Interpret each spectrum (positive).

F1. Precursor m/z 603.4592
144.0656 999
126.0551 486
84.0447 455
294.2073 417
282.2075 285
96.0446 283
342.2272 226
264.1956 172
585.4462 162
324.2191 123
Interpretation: Ion formula probably C32H63N2O8+. (p = 0.68). It comes off at 346 s.
Peaks: 84.0447: C4H6NO+; 96.0446: C5H6NO+; 126.0551: C6H8NO2+; 144.0656: C6H10NO3+; 264.1956: C16H26NO2+; 282.2075: C16H28NO3+; 294.2073: C17H28NO3+; 324.2191: C21H28N2O+•; 342.2272: C18H32NO5+; 585.4462: C32H61N2O7+ (H2O lost)

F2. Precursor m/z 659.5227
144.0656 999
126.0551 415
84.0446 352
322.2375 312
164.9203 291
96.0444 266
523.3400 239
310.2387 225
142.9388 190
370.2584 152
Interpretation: C36H71N2O8+; most likely C36H70N2O8 as [M+H]+. No structure assigned. (p = 0.84). It comes off at 437 s.
Peaks: 84.0446: C4H6NO+; 96.0444: C5H6NO+; 126.0551: C6H8NO2+; 144.0656: C6H10NO3+; 310.2387: C18H32NO3+; 322.2375: C19H32NO3+; 370.2584: C20H36NO5+

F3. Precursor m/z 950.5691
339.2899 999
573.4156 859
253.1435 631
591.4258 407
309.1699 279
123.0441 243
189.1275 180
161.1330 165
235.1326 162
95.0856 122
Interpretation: Ion formula probably C47H84NO18+. (p = 0.68). It comes off at 339 s.
Peaks: 95.0856: C7H11+; 123.0441: C7H7O2+; 161.1330: C12H17+; 189.1275: C13H17O+; 235.1326: C14H19O3+; 253.1435: C14H21O4+; 309.1699: C17H25O5+; 339.2899: C21H39O3+; 573.4156: C35H57O6+; 591.4258: C35H59O7+

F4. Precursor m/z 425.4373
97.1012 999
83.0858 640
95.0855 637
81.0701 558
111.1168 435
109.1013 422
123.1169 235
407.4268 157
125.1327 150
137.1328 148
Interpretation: C28H57O2+; most likely C28H56O2 as [M+H]+. No structure assigned. Class: Fatty Acyls. (p = 0.86). It comes off at 428 s.
Structure candidates for C28H56O2 [M+H]+, most likely first: 0.05 octacos-11-ene-1,28-diol, OCCCCCCCCCCC=CCCCCCCCCCCCCCCCCO; 0.04 16-hydroxy-26-methylheptacosan-2-one, CC(=O)CCCCCCCCCCCCCC(O)CCCCCCCCCC(C)C; 0.04 octacos-10-ene-1,12-diol, CCCCCCCCCCCCCCCCC(O)C=CCCCCCCCCCO; 0.03 5-hydroxyoctacosan-9-one, CCCCCCCCCCCCCCCCCCCC(=O)CCCC(O)CCCC; 0.84 something else
Peaks: 81.0701: C6H9+; 83.0858: C6H11+; 95.0855: C7H11+; 97.1012: C7H13+; 109.1013: C8H13+; 111.1168: C8H15+; 125.1327: C9H17+; 137.1328: C10H17+; 407.4268: C28H55O+ (H2O lost)

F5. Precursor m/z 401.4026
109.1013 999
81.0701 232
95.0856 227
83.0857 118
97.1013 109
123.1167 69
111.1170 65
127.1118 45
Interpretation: Fragments with one fitting formula: 111.1170 C8H15+, 109.1013 C8H13+, 97.1013 C7H13+, 95.0856 C7H11+, 83.0857 C6H11+, 81.0701 C6H9+. It comes off at 476 s.

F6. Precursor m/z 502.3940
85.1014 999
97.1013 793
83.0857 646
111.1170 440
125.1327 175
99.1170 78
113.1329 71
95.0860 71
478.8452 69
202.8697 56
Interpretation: Fragments with one fitting formula: 125.1327 C9H17+, 113.1329 C8H17+, 111.1170 C8H15+, 99.1170 C7H15+, 97.1013 C7H13+, 95.0860 C7H11+, 85.1014 C6H13+, 83.0857 C6H11+. Ranked ion formulas (unconfirmed): C28H56NO4S+ 0.22. It comes off at 443 s.

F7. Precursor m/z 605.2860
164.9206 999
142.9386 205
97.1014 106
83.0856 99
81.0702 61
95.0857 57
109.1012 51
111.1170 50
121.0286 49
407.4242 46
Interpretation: Fragments with one fitting formula: 111.1170 C8H15+, 109.1012 C8H13+, 97.1014 C7H13+, 95.0857 C7H11+, 83.0856 C6H11+, 81.0702 C6H9+. It comes off at 479 s.

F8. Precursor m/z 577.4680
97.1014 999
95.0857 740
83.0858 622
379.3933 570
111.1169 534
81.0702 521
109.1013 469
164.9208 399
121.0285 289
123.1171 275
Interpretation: [M+H]+ of C32H64O8; a weak lead is CC(O)CCCCCCCCCCCCCCCCCCCCCC(O)CCOC1OC(CO)C(O)C(O)C1O or something close to it. Class: Fatty Acyls. (p = 0.65). It comes off at 428 s.
Structure candidates for C32H64O8 [M+H]+, most likely first: 0.65 CC(O)CCCCCCCCCCCCCCCCCCCCCC(O)CCOC1OC(CO)C(O)C(O)C1O; 0.35 something else
Peaks: 81.0702: C6H9+; 83.0858: C6H11+; 95.0857: C7H11+; 97.1014: C7H13+; 109.1013: C8H13+; 111.1169: C8H15+; 121.0285: C7H5O2+; 379.3933: C26H51O+ (C6H14O7 lost)

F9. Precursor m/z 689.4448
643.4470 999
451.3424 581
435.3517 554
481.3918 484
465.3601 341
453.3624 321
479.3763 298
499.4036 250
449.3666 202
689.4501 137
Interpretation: No confident match or formula. It comes off at 430 s.

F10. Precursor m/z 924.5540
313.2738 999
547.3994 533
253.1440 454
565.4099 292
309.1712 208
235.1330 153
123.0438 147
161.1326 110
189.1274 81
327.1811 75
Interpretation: Fragments with one fitting formula: 161.1326 C12H17+, 123.0438 C7H7O2+. It comes off at 331 s.

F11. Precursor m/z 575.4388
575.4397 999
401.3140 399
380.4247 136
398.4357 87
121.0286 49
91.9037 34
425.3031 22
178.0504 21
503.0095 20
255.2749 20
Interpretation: C32H60N2NaO5+; most likely C32H60N2O5 as [M+Na]+. No structure assigned. Another ion of the same compound would help confirm this. (p = 0.84). It comes off at 444 s.
Peaks: 121.0286: C7H5O2+; 178.0504: C9H8NO3+; 380.4247: C26H54N+ (C6H6NNaO5 lost); 398.4357: C26H56NO+ (C6H4NNaO4 lost); 401.3140: C23H42N2NaO2+ (C9H18O3 lost); 425.3031: C23H41N2O5+ (C9H19Na lost); 575.4397: precursor

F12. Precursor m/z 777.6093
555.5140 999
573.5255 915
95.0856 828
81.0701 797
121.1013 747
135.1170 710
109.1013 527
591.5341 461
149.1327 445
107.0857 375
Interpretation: Fragments with one fitting formula: 149.1327 C11H17+, 135.1170 C10H15+, 109.1013 C8H13+, 107.0857 C8H11+, 95.0856 C7H11+, 81.0701 C6H9+. It comes off at 358 s.

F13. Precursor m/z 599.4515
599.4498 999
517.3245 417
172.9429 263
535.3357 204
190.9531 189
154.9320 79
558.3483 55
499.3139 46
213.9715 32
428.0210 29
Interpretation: Composition C32H64NaO8+; not identified further. Another ion of the same compound would help confirm this. Some main peaks are unassigned, so the spectrum may be mixed. It comes off at 443 s.

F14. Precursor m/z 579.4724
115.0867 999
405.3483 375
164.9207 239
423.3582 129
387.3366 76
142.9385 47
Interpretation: Fragments with one fitting formula: 115.0867 C5H11N2O+. Ranked ion formulas (unconfirmed): C34H63N2O5+ 0.26. It comes off at 450 s.

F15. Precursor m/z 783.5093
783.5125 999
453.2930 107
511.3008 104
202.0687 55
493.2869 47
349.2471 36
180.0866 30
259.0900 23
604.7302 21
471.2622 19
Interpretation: Ion formula probably C48H70NaO7+. What was isolated is the M+2 isotope of that ion. It comes off at 492 s.

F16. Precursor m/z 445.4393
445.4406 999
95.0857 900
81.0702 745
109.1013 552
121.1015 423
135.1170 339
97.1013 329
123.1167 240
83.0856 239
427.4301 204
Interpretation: C31H57O+; most likely C31H56O as [M+H]+. No structure assigned. (p = 0.83). It comes off at 352 s.
Peaks: 81.0702: C6H9+; 83.0856: C6H11+; 95.0857: C7H11+; 97.1013: C7H13+; 109.1013: C8H13+; 135.1170: C10H15+; 427.4301: C31H55+ (H2O lost); 445.4406: precursor

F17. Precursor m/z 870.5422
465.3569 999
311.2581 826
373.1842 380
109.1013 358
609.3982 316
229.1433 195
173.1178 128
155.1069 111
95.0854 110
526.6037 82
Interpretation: Fragments with one fitting formula: 173.1178 C9H17O3+, 155.1069 C9H15O2+, 109.1013 C8H13+, 95.0854 C7H11+. It comes off at 343 s.

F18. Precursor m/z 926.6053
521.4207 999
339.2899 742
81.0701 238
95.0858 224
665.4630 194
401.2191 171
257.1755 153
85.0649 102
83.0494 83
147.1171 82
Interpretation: Fragments with one fitting formula: 147.1171 C11H15+, 95.0858 C7H11+, 85.0649 C5H9O+, 83.0494 C5H7O+, 81.0701 C6H9+. It comes off at 435 s.

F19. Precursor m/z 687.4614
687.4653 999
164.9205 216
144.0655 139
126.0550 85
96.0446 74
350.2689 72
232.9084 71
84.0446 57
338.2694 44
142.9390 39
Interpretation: Fragments with one fitting formula: 144.0655 C6H10NO3+, 126.0550 C6H8NO2+, 96.0446 C5H6NO+, 84.0446 C4H6NO+. Often a marker: 84.0446 (glutamate or glutamine fragment); isomers are possible. It comes off at 466 s.

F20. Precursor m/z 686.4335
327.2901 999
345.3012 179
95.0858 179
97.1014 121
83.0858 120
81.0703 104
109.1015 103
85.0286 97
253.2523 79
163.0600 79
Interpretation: Ion formula probably C32H64NO14+. It comes off at 296 s.
Peaks: 81.0703: C6H9+; 83.0858: C6H11+; 85.0286: C4H5O2+; 95.0858: C7H11+; 97.1014: C7H13+; 109.1015: C8H13+; 163.0600: C6H11O5+; 253.2523: C17H33O+; 327.2901: C20H39O3+; 345.3012: C20H41O4+

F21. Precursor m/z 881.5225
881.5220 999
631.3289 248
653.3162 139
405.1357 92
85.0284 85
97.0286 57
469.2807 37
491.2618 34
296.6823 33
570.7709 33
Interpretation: Fragments with one fitting formula: 97.0286 C5H5O2+, 85.0284 C4H5O2+. It comes off at 483 s.

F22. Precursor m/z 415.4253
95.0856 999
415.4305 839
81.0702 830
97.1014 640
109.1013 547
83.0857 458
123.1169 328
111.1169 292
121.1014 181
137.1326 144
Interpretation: Fragments with one fitting formula: 137.1326 C10H17+, 111.1169 C8H15+, 109.1013 C8H13+, 97.1014 C7H13+, 95.0856 C7H11+, 83.0857 C6H11+, 81.0702 C6H9+. Ranked ion formulas (unconfirmed): C25H55N2O2+ 0.46. It comes off at 394 s.

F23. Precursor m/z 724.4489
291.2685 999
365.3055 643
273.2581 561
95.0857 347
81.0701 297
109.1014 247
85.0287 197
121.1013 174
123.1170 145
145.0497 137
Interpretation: Ranked ion formulas (unconfirmed): C35H66NO14+ 0.62. If right, neutral C35H62O14, [M+NH4]+. Assuming C35H66NO14+: main product ions: 365.3055 C23H41O3+, 291.2685 C20H35O+, 273.2581 C20H33+, 145.0497 C6H9O4+, 109.1014 C8H13+, 95.0857 C7H11+, 85.0287 C4H5O2+, 81.0701 C6H9+. It comes off at 303 s.

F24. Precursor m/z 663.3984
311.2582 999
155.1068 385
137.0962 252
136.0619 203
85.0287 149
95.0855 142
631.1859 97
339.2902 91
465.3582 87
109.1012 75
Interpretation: Fragments with one fitting formula: 155.1068 C9H15O2+, 137.0962 C9H13O+, 136.0619 C5H6N5+, 109.1012 C8H13+, 95.0855 C7H11+, 85.0287 C4H5O2+. Often a marker: 136.0619 (protonated adenine); isomers are possible. It comes off at 290 s.

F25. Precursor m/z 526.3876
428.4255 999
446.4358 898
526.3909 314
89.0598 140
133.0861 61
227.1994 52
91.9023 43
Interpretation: Fragments with one fitting formula: 133.0861 C6H13O3+, 89.0598 C4H9O2+. It comes off at 341 s.

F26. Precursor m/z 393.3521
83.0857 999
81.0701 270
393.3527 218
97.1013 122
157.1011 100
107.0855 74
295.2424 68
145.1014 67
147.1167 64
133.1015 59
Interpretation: Ion formula probably C29H45+. (p = 0.83). It comes off at 446 s.
Structure candidates, most likely first: 0.08 7alpha-Hydroxystigmasterol, CCC(C=CC(C)C1CCC2C3C(O)C=C4CC(O)CCC4(C)C3CCC12C)C(C)C as [M+H-2H2O]+; 0.05 CCC(C=CC(C)C1CCC2C3C=CC4=CC=CCC4(C)C3CCC12C)C(C)C as [M+H]+; 0.05 CCC(C=CC(C)C1CCC2C3CC=C4CC(O)CC(O)C4(C)C3CCC12C)C(C)C as [M+H-2H2O]+; 0.82 something else
Peaks: 81.0701: C6H9+; 83.0857: C6H11+; 97.1013: C7H13+; 107.0855: C8H11+; 133.1015: C10H13+; 145.1014: C11H13+; 147.1167: C11H15+; 157.1011: C12H13+; 295.2424: C22H31+ (C7H14 lost); 393.3527: precursor

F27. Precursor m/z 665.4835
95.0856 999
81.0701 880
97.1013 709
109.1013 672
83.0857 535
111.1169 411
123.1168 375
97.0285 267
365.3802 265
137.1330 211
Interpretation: Ranked ion formulas (unconfirmed): C35H69O11+ 0.87. If right, neutral C35H68O11, [M+H]+. Assuming C35H69O11+: main product ions: 137.1330 C10H17+, 111.1169 C8H15+, 109.1013 C8H13+, 97.1013 C7H13+, 97.0285 C5H5O2+, 95.0856 C7H11+, 83.0857 C6H11+, 81.0701 C6H9+. It comes off at 463 s.

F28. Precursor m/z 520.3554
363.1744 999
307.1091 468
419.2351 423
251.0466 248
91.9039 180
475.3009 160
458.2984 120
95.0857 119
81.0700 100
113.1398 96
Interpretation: Ion formula probably C30H51NO4P+. It comes off at 363 s.

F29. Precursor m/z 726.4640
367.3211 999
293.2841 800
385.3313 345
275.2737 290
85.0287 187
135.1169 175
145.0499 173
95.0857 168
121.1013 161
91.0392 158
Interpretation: Ranked ion formulas (unconfirmed): C35H68NO14+ 0.61. If right, neutral C35H64O14, [M+NH4]+. Assuming C35H68NO14+: assigned ions: 385.3313 C23H45O4+, 367.3211 C23H43O3+, 293.2841 C20H37O+, 275.2737 C20H35+, 145.0499 C6H9O4+, 135.1169 C10H15+, 95.0857 C7H11+, 91.0392 C3H7O3+, 85.0287 C4H5O2+. It comes off at 327 s.

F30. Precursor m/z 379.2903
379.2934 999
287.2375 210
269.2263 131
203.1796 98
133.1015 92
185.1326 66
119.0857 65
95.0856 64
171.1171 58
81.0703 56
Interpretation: Fragments with one fitting formula: 171.1171 C13H15+, 133.1015 C10H13+, 119.0857 C9H11+, 95.0856 C7H11+, 81.0703 C6H9+. It comes off at 302 s.

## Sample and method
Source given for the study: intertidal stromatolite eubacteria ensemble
Instrument: Q Exactive
Preparation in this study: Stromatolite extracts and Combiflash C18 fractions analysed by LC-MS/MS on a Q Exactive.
Setting: intertidal pool
Study: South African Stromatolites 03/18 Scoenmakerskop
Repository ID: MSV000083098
